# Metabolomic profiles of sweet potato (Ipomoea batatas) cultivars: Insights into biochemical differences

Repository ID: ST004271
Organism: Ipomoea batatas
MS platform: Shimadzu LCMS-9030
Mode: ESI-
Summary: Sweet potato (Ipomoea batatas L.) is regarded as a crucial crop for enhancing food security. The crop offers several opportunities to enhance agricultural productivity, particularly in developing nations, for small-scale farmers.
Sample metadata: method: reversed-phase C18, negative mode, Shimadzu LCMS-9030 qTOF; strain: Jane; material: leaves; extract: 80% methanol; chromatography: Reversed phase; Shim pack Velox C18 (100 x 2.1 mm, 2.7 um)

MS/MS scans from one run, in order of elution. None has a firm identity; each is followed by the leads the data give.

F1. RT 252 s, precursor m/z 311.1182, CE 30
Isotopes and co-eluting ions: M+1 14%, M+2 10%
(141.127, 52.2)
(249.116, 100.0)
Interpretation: Ion C12H23O7S-, likely [M-H]- of C12H24O7S; structure open. A better scan would help confirm this.
Possible structures for C12H24O7S [M-H]- (probability): CC(CCCCCCCC(O)CC(=O)O)OS(=O)(=O)O (in silico) 10%; other 90%
Peaks: 141.127 C9H17O-; 249.116 C11H21O4S- (loss of CH2O3)

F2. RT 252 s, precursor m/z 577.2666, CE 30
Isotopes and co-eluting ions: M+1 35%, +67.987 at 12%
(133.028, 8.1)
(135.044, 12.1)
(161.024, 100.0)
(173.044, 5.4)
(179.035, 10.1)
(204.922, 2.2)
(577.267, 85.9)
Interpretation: Ion C30H41O11-, likely [M-H]- of C30H42O11; structure open. A better scan would help confirm this.
Peaks: 133.028 C8H5O2-; 135.044 C8H7O2-; 161.024 C9H5O3-; 173.044 C7H9O5-; 179.035 C9H7O4-; 577.267 precursor

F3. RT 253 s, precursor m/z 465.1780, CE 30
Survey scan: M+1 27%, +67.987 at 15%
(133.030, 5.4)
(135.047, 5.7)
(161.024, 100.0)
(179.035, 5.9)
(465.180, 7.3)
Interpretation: Ion C23H29O10-, likely [M-H]- of C23H30O10; structure open. Likely class: Cinnamic acids and derivatives.
Peaks: 133.030 C8H5O2-; 161.024 C9H5O3-; 179.035 C9H7O4-; 465.180 precursor

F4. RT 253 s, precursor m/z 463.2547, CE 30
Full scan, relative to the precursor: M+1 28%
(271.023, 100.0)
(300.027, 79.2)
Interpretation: Ion formula probably C22H39O10-. A better scan would help confirm this. Much of the strong signal is not assigned to this ion.

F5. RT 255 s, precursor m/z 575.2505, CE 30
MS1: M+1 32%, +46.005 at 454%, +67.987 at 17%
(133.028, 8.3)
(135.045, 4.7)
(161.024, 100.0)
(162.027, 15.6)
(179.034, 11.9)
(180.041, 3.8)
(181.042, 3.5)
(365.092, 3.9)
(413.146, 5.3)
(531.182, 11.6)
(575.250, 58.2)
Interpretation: Ion C30H39O11-, likely [M-H]- of C30H40O11; structure open.
Peaks: 133.028 C8H5O2-; 135.045 C8H7O2-; 161.024 C9H5O3-; 179.034 C9H7O4-; 413.146 C19H25O10-; 575.250 precursor

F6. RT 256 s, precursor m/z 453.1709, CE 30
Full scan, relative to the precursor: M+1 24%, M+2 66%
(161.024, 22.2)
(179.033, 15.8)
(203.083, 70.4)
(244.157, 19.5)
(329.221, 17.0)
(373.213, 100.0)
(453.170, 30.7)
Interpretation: Ion C21H29N2O7S-, likely [M-H]- of C21H30N2O7S; structure open.
Possible structures for C21H30N2O7S [M-H]- (probability): O=C(CCCCCCCCCOS(=O)(=O)O)NC(Cc1c[nH]c2ccccc12)C(=O)O (in silico) 13%; CC(CCCCCCCC(=O)NC(Cc1c[nH]c2ccccc12)C(=O)O)OS(=O)(=O)O (in silico) 5%; other 82%
Peaks: 161.024 C9H5O3-; 203.083 C11H11N2O2-; 244.157 C15H20N2O-•; 329.221 C20H29N2O2-; 373.213 C21H29N2O4- (loss of SO3); 453.170 precursor

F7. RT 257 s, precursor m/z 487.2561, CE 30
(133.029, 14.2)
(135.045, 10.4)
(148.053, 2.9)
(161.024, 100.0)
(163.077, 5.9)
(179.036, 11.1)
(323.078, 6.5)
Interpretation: Ion formula probably C24H39O10-. The spectrum may be mixed.
Peaks: 133.029 C8H5O2-; 135.045 C8H7O2-; 161.024 C9H5O3-; 163.077 C10H11O2-

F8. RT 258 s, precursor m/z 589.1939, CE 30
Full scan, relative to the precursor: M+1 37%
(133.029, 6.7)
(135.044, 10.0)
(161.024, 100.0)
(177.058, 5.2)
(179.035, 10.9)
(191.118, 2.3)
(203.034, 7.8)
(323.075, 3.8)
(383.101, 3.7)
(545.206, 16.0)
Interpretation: Ion C29H33O13-, likely [M-H]- of C29H34O13; structure open.
Peaks: 133.029 C8H5O2-; 135.044 C8H7O2-; 161.024 C9H5O3-; 179.035 C9H7O4-; 203.034 C11H7O4-

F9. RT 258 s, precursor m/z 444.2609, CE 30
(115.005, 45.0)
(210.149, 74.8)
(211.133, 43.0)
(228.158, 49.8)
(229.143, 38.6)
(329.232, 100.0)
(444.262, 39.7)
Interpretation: Ion C22H38NO8-, likely [M-H]- of C22H39NO8; structure open. Likely class: Carboxylic acids and derivatives.
Peaks: 210.149 C12H20NO2-; 211.133 C12H19O3-; 229.143 C12H21O4-; 329.232 C18H33O5-; 444.262 precursor

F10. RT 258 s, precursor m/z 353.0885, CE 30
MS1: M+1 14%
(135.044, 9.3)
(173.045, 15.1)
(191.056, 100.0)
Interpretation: Chlorogenic Acid, O=C(C=Cc1ccc(O)c(O)c1)OC1CC(O)(C(=O)O)CC(O)C1O or a close isomer (C16H18O9, [M-H]-). Likely class: Organooxygen compounds.
Possible structures for C16H18O9 [M-H]- (probability): Chlorogenic Acid, O=C(C=Cc1ccc(O)c(O)c1)OC1CC(O)(C(=O)O)CC(O)C1O 44%; other 56%
Peaks: 135.044 C8H7O2-; 173.045 C7H9O5-; 191.056 C7H11O6-

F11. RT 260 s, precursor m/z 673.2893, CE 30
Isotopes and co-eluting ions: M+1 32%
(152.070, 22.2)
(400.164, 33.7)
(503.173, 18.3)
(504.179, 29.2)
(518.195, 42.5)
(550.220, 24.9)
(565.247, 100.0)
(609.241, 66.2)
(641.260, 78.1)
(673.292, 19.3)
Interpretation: Ion C36H41N4O9-, likely [M-H]- of C36H42N4O9; structure open. Likely class: Tetrapyrroles and derivatives.
Peaks: 152.070 C6H8N4O-•; 503.173 C29H27O8-; 504.179 C27H26N3O7-; 565.247 C33H33N4O5-; 641.260 C35H37N4O8- (loss of CH4O); 673.292 precursor

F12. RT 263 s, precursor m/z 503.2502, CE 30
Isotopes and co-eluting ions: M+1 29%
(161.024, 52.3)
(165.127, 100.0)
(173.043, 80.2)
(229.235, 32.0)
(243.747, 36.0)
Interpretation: Ion formula probably C24H39O11-. A better scan would help confirm this.

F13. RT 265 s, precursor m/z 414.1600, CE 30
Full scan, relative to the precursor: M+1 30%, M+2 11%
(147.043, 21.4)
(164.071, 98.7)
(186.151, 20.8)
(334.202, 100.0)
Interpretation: Ion C19H28NO7S-, likely [M-H]- of C19H29NO7S; structure open. Likely class: Carboxylic acids and derivatives.
Possible structures for C19H29NO7S [M-H]- (probability): O=C(CCCCCCCCCOS(=O)(=O)O)NC(Cc1ccccc1)C(=O)O (in silico) 14%; other 86%
Peaks: 164.071 C9H10NO2-; 334.202 C19H28NO4- (loss of SO3)

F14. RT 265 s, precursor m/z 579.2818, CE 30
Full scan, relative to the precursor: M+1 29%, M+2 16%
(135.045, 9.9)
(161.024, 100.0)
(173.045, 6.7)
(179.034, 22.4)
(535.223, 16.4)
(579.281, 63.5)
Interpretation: Tentatively CC(C)C1(O)CCC2(C)C(OC3OC(COC(=O)C=Cc4ccc(O)c(O)c4)C(O)C(O)C3O)CCC(C)(O)C2C1 or a related isomer (C30H44O11, [M-H]-). Likely class: Prenol lipids.
Possible structures for C30H44O11 [M-H]- (probability): CC(C)C1(O)CCC2(C)C(OC3OC(COC(=O)C=Cc4ccc(O)c(O)c4)C(O)C(O)C3O)CCC(C)(O)C2C1 32%; CC(C)C1CCC2(C)C(O)CCC(C)(O)C2C1OC1OC(COC(=O)C=Cc2ccc(O)c(O)c2)C(O)C(O)C1O (in silico) 4%; other 64%
Peaks: 135.045 C8H7O2-; 161.024 C9H5O3-; 173.045 C7H9O5-; 179.034 C9H7O4-; 579.281 precursor

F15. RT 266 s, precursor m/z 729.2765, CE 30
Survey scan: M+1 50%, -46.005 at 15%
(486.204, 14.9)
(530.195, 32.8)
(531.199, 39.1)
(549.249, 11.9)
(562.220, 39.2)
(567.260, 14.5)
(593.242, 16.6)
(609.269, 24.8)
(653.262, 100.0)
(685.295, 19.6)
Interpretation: Ion formula probably C38H41N4O11-.
Peaks: 486.204 C28H28N3O5-; 653.262 C36H37N4O8- (loss of C2H4O3)

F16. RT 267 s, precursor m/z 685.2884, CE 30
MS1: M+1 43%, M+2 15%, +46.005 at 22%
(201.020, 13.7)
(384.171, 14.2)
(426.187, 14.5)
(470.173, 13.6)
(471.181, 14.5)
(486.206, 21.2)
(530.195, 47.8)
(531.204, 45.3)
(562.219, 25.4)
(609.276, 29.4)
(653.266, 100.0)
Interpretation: Ion C37H41N4O9-, likely [M-H]- of C37H42N4O9; structure open. Likely class: Tetrapyrroles and derivatives.
Possible structures for C37H42N4O9 [M-H]- (probability): C=CC1=C(C)C(Cc2[nH]c(C3c4[nH]c(Cc5[nH]c(C=O)c(C)c5CCOC(C)=O)c(C)c4C(=O)C3C(=O)OC)c(CCC(=O)O)c2C)NC1=O (in silico) 20%; other 80%
Peaks: 384.171 C24H22N3O2-; 470.173 C27H24N3O5-; 471.181 C29H27O6-; 486.206 C33H28NO3-

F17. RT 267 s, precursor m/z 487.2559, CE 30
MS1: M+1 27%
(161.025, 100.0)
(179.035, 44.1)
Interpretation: Ion formula probably C24H39O10-. This ion alone may not settle the call.
Peaks: 161.025 C9H5O3-; 179.035 C9H7O4-

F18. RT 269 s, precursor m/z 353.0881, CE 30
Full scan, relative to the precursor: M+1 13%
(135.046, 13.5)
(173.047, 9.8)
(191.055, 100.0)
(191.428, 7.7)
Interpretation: Likely Chlorogenic Acid, O=C(C=Cc1ccc(O)c(O)c1)OC1CC(O)(C(=O)O)CC(O)C1O (C16H18O9, [M-H]-). Likely class: Organooxygen compounds.
Possible structures for C16H18O9 [M-H]- (probability): Chlorogenic Acid, O=C(C=Cc1ccc(O)c(O)c1)OC1CC(O)(C(=O)O)CC(O)C1O 88%; other 12%
Peaks: 191.055 C7H11O6- quinate

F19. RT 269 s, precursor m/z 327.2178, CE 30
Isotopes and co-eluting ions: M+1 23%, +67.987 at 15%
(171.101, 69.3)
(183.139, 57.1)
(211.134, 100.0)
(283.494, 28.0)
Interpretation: Ion formula probably C18H31O5-.
Peaks: 183.139 C11H19O2-; 211.134 C12H19O3-
